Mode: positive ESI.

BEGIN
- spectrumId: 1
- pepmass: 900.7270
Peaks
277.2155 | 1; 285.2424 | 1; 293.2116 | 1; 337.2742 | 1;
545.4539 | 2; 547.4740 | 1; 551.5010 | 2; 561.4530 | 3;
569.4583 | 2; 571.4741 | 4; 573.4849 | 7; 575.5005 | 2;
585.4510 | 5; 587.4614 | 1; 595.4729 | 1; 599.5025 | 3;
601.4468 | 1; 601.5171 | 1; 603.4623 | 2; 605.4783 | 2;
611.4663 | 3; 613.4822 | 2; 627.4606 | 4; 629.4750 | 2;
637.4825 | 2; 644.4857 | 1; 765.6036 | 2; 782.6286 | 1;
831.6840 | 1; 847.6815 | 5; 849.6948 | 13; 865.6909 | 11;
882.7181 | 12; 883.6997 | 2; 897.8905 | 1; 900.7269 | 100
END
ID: Best ion formula, uncertain: C55H98NO8+. (p = 0.76). tR 508 s.

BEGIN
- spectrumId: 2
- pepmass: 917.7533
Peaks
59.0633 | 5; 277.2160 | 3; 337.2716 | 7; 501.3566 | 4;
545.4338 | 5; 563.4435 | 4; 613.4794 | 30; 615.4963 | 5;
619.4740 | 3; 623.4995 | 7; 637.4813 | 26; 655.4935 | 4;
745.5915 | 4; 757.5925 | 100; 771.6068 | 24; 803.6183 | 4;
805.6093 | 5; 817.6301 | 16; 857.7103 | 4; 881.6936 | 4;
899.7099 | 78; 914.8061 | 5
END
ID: Best ion formula, uncertain: C55H101N2O8+. Another ion of the same compound would help confirm this. tR 518 s.

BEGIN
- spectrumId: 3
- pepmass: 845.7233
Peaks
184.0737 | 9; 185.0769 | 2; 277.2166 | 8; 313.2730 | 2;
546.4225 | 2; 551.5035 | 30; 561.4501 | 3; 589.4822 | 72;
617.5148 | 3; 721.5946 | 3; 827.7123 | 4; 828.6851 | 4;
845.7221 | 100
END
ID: Best ion formula, uncertain: C53H97O7+. (p = 0.64). tR 523 s.

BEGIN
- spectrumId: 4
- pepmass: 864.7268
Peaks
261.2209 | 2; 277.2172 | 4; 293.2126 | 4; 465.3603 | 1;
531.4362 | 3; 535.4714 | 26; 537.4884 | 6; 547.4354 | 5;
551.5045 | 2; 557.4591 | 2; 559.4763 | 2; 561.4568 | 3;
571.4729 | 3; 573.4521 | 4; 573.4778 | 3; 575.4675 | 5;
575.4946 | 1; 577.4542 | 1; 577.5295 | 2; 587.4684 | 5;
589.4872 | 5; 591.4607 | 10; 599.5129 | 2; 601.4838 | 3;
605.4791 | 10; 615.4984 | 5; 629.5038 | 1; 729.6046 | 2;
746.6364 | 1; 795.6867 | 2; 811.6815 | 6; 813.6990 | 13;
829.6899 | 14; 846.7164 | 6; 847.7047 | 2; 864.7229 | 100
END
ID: Neutral losses: H2O to 846.7164, H2O + NH3 to 829.6899. tR 523 s.

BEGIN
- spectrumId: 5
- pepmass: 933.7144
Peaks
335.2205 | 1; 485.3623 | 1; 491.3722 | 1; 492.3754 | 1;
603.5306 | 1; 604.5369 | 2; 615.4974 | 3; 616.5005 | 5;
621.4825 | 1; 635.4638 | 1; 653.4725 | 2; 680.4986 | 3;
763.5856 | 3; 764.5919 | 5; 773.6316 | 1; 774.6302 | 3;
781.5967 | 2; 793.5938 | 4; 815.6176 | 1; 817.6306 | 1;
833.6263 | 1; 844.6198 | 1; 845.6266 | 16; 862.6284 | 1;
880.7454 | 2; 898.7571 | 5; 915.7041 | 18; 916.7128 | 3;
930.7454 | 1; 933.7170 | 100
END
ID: Best ion formula, uncertain: C57H98NaO8+. tR 525 s.

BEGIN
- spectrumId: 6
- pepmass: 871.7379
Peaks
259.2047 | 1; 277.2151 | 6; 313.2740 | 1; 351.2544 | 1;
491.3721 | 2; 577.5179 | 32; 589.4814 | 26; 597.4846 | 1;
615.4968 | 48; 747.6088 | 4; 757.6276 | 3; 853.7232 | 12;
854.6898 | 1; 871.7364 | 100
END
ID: Best ion formula, uncertain: C55H99O7+. tR 528 s.

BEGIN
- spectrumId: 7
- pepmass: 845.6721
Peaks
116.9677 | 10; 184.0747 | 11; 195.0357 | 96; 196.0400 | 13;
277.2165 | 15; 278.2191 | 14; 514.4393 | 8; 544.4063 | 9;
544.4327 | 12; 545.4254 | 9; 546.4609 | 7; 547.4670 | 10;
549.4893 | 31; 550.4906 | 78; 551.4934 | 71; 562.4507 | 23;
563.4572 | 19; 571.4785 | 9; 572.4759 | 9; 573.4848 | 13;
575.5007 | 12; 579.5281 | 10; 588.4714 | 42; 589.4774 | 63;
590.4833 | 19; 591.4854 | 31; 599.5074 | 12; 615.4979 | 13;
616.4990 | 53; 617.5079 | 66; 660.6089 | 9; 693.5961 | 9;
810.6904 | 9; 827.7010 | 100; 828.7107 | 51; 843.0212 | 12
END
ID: Best ion formula, uncertain: C47H94N2O8P+. tR 536 s.

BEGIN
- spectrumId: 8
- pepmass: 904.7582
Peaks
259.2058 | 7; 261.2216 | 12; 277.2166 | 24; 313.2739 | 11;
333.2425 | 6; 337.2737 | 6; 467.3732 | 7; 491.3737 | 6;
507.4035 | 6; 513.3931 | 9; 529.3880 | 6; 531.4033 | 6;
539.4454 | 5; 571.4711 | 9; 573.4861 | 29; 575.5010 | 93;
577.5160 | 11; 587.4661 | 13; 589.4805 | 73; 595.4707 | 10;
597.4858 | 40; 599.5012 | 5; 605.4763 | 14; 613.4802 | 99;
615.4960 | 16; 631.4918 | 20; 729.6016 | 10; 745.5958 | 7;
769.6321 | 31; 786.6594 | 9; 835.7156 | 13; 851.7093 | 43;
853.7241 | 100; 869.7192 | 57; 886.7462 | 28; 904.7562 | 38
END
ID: Ion formula C55H102NO8+; adduct and structure open. Class: Glycerolipids. (p = 0.92). tR 536 s.

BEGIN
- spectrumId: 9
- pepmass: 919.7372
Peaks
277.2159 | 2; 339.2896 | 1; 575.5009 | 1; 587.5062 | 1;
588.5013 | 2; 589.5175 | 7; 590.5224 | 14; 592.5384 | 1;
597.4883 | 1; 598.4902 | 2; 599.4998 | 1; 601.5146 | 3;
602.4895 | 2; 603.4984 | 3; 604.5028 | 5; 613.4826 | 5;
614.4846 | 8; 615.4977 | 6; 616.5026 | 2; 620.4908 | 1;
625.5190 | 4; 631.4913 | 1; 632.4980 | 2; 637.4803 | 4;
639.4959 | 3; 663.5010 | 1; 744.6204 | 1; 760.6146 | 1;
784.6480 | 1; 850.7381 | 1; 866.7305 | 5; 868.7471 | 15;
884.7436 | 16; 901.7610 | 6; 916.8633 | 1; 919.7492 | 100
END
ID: Best ion formula, uncertain: C59H99O7+. Another ion of the same compound would help confirm this. tR 549 s.

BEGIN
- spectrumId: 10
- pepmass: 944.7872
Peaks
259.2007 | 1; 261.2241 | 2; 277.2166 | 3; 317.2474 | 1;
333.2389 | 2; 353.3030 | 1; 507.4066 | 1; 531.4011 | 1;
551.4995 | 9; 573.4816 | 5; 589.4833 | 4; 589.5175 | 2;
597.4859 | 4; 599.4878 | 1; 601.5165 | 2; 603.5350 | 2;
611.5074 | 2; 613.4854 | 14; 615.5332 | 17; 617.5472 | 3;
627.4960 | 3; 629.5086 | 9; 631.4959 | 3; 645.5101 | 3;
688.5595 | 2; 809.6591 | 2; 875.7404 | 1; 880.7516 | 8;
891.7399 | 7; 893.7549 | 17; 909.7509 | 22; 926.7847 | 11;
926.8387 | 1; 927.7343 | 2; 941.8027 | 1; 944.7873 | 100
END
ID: Best ion formula, uncertain: C58H106NO8+. (p = 0.76). tR 552 s.

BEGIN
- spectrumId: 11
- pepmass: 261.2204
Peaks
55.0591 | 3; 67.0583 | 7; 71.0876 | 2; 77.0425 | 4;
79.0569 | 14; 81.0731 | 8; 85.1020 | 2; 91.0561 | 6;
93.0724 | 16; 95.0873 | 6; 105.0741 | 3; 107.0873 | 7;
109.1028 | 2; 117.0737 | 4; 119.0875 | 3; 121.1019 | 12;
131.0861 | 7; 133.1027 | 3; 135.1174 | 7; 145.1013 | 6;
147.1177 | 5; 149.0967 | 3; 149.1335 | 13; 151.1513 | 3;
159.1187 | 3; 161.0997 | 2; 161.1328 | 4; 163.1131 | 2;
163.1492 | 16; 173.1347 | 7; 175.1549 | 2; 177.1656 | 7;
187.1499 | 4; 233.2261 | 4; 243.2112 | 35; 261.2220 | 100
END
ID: Tentatively the lipid FA 18:3 (C18H30O2, [M+H-H2O]+). (p = 0.53). tR 552 s.

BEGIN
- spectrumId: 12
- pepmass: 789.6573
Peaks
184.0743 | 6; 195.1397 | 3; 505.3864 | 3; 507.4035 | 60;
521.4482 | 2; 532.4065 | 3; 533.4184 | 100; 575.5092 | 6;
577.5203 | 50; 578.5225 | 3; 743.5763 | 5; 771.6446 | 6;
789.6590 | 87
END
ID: Best ion formula, uncertain: C49H89O7+. tR 553 s.

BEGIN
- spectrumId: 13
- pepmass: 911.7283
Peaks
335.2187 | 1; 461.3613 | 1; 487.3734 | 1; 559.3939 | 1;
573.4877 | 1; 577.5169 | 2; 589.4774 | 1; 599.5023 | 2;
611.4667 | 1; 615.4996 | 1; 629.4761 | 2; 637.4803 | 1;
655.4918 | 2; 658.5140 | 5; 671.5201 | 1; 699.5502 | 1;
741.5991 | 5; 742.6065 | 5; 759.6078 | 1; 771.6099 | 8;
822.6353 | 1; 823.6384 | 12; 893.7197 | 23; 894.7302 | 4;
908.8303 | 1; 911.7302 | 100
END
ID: Best ion formula, uncertain: C55H100NaO8+. tR 554 s.

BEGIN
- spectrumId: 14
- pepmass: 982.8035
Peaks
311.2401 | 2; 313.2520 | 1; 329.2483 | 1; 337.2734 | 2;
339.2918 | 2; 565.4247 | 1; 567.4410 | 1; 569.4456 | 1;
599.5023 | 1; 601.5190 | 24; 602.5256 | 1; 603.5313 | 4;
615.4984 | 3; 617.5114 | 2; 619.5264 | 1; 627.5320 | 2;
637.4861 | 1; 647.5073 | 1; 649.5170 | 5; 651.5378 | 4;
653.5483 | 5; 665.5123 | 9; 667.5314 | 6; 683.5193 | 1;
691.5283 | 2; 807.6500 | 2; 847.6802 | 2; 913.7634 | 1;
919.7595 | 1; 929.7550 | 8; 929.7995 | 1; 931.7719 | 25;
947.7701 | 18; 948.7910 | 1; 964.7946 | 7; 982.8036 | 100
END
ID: Neutral losses: H2O to 964.7946, H2O + NH3 to 947.7701. tR 554 s.

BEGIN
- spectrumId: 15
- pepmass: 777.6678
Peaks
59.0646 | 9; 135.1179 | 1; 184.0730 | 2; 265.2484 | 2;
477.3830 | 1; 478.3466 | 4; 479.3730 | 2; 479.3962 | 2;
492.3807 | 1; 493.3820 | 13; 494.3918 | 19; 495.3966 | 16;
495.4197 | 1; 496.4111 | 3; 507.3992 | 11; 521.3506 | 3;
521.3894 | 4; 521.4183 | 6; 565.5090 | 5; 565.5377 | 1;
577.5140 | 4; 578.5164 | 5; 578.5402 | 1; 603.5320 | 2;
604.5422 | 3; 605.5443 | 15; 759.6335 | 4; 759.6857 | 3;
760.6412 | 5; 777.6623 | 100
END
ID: Neutral losses: NH3 to 760.6412. Small ions: 135.1179 C10H15+. tR 556 s.

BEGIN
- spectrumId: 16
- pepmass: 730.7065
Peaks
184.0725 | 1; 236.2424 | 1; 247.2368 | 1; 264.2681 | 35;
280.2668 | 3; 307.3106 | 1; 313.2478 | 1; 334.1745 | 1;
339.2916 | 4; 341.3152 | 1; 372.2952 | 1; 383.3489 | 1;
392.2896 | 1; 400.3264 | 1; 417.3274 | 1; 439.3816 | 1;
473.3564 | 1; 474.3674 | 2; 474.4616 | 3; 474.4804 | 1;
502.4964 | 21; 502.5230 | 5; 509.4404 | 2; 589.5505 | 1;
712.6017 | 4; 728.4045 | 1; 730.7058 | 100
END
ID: Ranked ion formulas (unconfirmed): C48H92NO3+ (39% of fragment height). tR 558 s.

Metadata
Organism listed for the study: Homo sapiens/Rattus norvegicus
Sample: method: QTOF positive mode
Title: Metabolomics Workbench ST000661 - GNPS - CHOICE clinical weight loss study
